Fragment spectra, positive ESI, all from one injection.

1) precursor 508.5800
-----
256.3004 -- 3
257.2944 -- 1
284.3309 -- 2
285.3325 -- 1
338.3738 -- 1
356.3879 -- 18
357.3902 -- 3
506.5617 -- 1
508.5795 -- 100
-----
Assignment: Ion formula probably C35H74N+. A better scan would help confirm this. RT = 12.0 min

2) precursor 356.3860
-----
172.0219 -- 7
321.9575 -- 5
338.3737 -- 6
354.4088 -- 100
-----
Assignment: Ion formula probably C23H50NO+. A better scan would help confirm this. Some main peaks are unassigned, so the spectrum may be mixed. RT = 11.9 min

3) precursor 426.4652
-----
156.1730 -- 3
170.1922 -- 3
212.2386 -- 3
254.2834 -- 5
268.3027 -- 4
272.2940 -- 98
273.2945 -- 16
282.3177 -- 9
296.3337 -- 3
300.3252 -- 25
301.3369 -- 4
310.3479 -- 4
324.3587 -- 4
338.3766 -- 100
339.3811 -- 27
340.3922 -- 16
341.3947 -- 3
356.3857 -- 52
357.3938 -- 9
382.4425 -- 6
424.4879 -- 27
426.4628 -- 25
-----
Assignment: Ion formula probably C28H60NO+. A better scan would help confirm this. RT = 11.9 min

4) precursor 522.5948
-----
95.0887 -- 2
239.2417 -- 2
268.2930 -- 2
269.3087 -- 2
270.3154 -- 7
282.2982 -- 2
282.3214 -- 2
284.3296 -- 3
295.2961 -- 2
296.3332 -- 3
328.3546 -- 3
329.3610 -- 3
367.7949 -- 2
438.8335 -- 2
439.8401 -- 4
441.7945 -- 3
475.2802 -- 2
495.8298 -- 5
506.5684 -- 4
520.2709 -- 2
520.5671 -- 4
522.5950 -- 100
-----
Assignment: Ion formula probably C36H76N+. RT = 12.2 min

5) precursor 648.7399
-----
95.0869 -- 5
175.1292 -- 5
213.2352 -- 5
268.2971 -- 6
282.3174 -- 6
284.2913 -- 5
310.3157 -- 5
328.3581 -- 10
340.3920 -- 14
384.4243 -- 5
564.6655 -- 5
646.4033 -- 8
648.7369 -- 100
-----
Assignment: Ion formula probably C45H94N+. A better scan would help confirm this. RT = 11.8 min

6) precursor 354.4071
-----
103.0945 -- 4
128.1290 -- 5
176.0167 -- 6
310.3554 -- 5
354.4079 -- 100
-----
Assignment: Ion formula probably C24H52N+. A better scan would help confirm this. RT = 11.8 min

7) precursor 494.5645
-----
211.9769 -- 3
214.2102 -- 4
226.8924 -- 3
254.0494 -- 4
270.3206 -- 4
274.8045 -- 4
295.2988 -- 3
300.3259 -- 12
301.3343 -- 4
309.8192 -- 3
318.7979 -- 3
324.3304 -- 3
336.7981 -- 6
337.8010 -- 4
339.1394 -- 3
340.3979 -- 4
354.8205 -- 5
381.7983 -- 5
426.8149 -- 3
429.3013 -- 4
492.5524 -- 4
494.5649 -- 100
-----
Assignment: Ion formula probably C34H72N+. A better scan would help confirm this. RT = 12.1 min

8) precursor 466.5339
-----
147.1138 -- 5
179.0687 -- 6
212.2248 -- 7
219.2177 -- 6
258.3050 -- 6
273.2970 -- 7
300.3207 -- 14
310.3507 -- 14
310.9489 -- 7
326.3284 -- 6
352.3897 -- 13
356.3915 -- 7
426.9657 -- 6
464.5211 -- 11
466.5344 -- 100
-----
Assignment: Ion formula probably C32H68N+. RT = 11.9 min

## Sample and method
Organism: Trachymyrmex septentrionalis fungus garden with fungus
Acquired on: maXis
This injection: method: C18 reverse phase, ESI positive, maXis Q-TOF; strain: JKS1884; extract: dichloromethane-methanol 2:1; material: fungus garden
Study: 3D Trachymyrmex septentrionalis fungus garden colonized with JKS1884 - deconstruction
